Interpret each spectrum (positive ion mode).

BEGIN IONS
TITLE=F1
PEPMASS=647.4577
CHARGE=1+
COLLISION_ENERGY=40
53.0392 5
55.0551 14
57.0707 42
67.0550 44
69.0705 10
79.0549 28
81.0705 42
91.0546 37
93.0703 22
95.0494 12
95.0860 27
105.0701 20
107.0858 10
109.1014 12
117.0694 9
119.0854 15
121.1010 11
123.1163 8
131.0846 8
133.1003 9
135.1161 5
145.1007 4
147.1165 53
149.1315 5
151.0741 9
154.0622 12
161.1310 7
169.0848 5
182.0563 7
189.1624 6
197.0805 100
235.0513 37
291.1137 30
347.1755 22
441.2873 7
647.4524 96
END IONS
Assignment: Low-mass fragments fit 147.1165 C11H15+, 123.1163 C9H15+, 121.1010 C9H13+, 119.0854 C9H11+, 117.0694 C9H9+, 109.1014 C8H13+, 107.0858 C8H11+, 105.0701 C8H9+, 95.0860 C7H11+, 93.0703 C7H9+, 91.0546 C7H7+, 81.0705 C6H9+, 79.0549 C6H7+, 69.0705 C5H9+, 67.0550 C5H7+, 57.0707 C4H9+, 55.0551 C4H7+, 53.0392 C4H5+. Possible markers: 91.0546 (benzyl or tropylium). No confident formula. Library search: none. It comes off at 14.5 min.

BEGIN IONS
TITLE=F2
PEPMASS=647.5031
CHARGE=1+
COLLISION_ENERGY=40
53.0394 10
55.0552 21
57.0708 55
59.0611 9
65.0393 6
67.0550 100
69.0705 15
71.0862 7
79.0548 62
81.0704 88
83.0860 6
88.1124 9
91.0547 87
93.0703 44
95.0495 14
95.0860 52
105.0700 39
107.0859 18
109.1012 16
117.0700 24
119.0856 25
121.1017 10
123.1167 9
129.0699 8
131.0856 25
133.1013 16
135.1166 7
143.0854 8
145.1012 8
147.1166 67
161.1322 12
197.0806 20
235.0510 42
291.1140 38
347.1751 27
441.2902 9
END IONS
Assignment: Ion C43H67O4+, likely [M+H-H2O]+ of C43H68O5; structure open. It comes off at 14.5 min.
Peak assignments: 53.0394 = C4H5+; 55.0552 = C4H7+; 57.0708 = C4H9+; 65.0393 = C5H5+; 67.0550 = C5H7+; 69.0705 = C5H9+; 71.0862 = C5H11+; 79.0548 = C6H7+; 81.0704 = C6H9+; 83.0860 = C6H11+; 91.0547 = C7H7+; 93.0703 = C7H9+; 95.0495 = C6H7O+; 95.0860 = C7H11+; 105.0700 = C8H9+; 107.0859 = C8H11+; 109.1012 = C8H13+; 117.0700 = C9H9+; 119.0856 = C9H11+; 121.1017 = C9H13+; 123.1167 = C9H15+; 129.0699 = C10H9+; 131.0856 = C10H11+; 133.1013 = C10H13+; 135.1166 = C10H15+; 143.0854 = C11H11+; 145.1012 = C11H13+; 147.1166 = C11H15+; 161.1322 = C12H17+; 197.0806 = C10H13O4+

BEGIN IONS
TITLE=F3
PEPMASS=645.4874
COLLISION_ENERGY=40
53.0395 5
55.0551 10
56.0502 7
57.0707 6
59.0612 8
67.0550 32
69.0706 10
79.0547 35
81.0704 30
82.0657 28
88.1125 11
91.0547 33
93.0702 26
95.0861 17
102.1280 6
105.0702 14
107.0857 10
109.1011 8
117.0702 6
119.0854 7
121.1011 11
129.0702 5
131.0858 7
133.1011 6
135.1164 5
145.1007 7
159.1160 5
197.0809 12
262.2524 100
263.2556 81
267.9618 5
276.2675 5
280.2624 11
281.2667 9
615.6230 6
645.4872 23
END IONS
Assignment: Low-mass fragments fit 145.1007 C11H13+, 135.1164 C10H15+, 133.1011 C10H13+, 131.0858 C10H11+, 121.1011 C9H13+, 119.0854 C9H11+, 117.0702 C9H9+, 109.1011 C8H13+, 107.0857 C8H11+, 105.0702 C8H9+, 102.1280 C6H16N+, 95.0861 C7H11+, 93.0702 C7H9+, 91.0547 C7H7+, 88.1125 C5H14N+, 82.0657 C5H8N+, 81.0704 C6H9+, 79.0547 C6H7+, 69.0706 C5H9+, 67.0550 C5H7+, 59.0612 C2H7N2+, 57.0707 C4H9+, 56.0502 C3H6N+, 55.0551 C4H7+. Possible markers: 91.0547 (benzyl or tropylium). No confident formula. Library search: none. It comes off at 14.5 min.

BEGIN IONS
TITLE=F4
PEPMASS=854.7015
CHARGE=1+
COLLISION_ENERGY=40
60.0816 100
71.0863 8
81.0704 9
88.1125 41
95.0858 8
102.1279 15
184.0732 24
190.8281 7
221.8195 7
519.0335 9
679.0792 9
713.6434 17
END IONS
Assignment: Low-mass fragments fit 102.1279 C6H16N+, 95.0858 C7H11+, 88.1125 C5H14N+, 81.0704 C6H9+, 71.0863 C5H11+, 60.0816 C3H10N+. No confident formula. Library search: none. It comes off at 14.5 min.

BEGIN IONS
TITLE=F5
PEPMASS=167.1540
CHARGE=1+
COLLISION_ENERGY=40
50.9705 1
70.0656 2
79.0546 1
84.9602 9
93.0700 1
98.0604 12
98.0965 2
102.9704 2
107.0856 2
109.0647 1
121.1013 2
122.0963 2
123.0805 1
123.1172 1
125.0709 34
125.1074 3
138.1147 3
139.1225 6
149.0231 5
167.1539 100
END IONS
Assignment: Best ion formula, uncertain: C10H19N2+. It comes off at 14.5 min.

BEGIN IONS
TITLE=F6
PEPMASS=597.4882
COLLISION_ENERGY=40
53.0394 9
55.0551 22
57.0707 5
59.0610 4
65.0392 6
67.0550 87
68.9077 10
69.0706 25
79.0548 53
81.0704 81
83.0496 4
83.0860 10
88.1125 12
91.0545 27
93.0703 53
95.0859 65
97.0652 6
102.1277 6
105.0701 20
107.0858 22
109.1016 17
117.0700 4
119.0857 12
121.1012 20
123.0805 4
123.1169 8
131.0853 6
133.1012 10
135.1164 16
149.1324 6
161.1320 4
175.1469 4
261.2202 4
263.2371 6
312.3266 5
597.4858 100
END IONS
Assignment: Best ion formula, uncertain: C39H65O4+. It comes off at 14.6 min.
Peak assignments: 53.0394 = C4H5+; 55.0551 = C4H7+; 57.0707 = C4H9+; 65.0392 = C5H5+; 67.0550 = C5H7+; 69.0706 = C5H9+; 79.0548 = C6H7+; 81.0704 = C6H9+; 83.0496 = C5H7O+; 83.0860 = C6H11+; 91.0545 = C7H7+; 93.0703 = C7H9+; 95.0859 = C7H11+; 97.0652 = C6H9O+; 105.0701 = C8H9+; 107.0858 = C8H11+; 109.1016 = C8H13+; 117.0700 = C9H9+; 119.0857 = C9H11+; 121.1012 = C9H13+; 123.0805 = C8H11O+; 123.1169 = C9H15+; 131.0853 = C10H11+; 133.1012 = C10H13+; 135.1164 = C10H15+; 149.1324 = C11H17+; 161.1320 = C12H17+; 263.2371 = C18H31O+; 597.4858 = C39H65O4+ precursor

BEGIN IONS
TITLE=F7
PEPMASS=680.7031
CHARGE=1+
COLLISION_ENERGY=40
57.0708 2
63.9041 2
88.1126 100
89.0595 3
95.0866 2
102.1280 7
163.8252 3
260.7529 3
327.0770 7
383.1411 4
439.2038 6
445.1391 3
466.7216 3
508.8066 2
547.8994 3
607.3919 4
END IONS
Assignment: Low-mass fragments fit 102.1280 C6H16N+, 88.1126 C5H14N+. Formula candidates: C48H90N+ (42% of fragment height). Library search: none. It comes off at 14.6 min.

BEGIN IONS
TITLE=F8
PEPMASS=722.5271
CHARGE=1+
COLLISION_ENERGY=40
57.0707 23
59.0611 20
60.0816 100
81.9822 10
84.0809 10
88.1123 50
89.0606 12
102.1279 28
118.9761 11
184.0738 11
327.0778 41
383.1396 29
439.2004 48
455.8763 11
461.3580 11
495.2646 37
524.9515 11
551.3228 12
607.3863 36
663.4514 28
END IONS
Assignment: Low-mass fragments fit 102.1279 C6H16N+, 89.0606 C4H9O2+, 88.1123 C5H14N+, 84.0809 C5H10N+, 60.0816 C3H10N+, 59.0611 C2H7N2+, 57.0707 C4H9+. No confident formula. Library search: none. It comes off at 14.6 min.

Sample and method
Organism: Mus musculus
Mass spectrometer: Thermo Q Exactive Plus Orbitrap
Sample metadata: method: positive ion mode, reversed phase C18; treatment: transverse aortic constriction; genotype: Fgf21 floxed control (wild type); material: heart; time: 3 days post-surgery; chromatography: Reversed phase; ACQUITY UPLC CSH C18 (100 x 2.1mm,1.7um)
Project: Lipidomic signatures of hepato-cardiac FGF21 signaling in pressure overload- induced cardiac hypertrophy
